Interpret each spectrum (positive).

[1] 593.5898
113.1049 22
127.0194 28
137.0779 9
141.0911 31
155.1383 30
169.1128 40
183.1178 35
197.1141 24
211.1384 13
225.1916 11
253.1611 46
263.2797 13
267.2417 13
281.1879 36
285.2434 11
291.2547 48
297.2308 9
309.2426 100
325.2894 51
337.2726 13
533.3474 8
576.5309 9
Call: Ion formula probably C39H77O3+. A better scan would help confirm this. Observed at 29.9 min.

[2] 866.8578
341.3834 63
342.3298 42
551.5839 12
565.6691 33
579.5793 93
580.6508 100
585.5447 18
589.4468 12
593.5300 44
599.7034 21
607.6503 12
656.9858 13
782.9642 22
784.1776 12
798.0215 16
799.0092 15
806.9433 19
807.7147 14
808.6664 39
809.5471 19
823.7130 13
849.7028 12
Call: Ion formula probably C55H112NO5+. A better scan would help confirm this. Observed at 30.0 min.

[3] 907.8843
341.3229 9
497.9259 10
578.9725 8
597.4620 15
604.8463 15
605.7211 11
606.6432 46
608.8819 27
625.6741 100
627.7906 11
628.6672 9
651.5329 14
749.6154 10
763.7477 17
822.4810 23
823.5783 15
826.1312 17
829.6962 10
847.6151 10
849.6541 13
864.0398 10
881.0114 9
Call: Ion formula probably C57H115N2O5+. Another ion of the same compound would help confirm this. Observed at 30.0 min.

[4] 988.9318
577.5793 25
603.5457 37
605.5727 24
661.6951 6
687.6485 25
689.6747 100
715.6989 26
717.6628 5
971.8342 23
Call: Composition C63H122NO6+; not identified further. Observed at 30.0 min.

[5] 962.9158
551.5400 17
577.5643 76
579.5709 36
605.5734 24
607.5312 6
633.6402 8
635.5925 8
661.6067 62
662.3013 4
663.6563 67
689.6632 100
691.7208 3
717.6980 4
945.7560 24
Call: Composition C61H120NO6+; not identified further. Observed at 30.0 min.

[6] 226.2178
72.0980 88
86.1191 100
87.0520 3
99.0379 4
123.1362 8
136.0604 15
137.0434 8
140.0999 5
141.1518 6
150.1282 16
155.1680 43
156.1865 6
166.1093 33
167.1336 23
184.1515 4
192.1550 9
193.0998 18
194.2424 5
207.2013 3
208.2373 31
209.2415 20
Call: Ion formula probably C14H28NO+. A better scan would help confirm this. Some main peaks are unassigned, so the spectrum may be mixed. Observed at 30.0 min.

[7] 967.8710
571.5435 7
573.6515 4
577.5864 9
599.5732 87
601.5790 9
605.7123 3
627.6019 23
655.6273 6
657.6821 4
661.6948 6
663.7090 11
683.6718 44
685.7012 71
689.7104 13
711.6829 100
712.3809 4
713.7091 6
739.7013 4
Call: Composition C61H116NaO6+; not identified further. Another ion of the same compound would help confirm this. Observed at 30.1 min.

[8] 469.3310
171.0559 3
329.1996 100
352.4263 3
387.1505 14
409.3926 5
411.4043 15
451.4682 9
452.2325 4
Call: Ion formula probably C28H46NaO4+. A better scan would help confirm this. Some main peaks are unassigned, so the spectrum may be mixed. Observed at 30.1 min.

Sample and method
Sample origin: Homo sapiens
Instrument: LTQ Orbitrap Velos
Material: cells
Treatment: viral protein S plasmid
Strain: HEK293T
Time: 48 h
Project: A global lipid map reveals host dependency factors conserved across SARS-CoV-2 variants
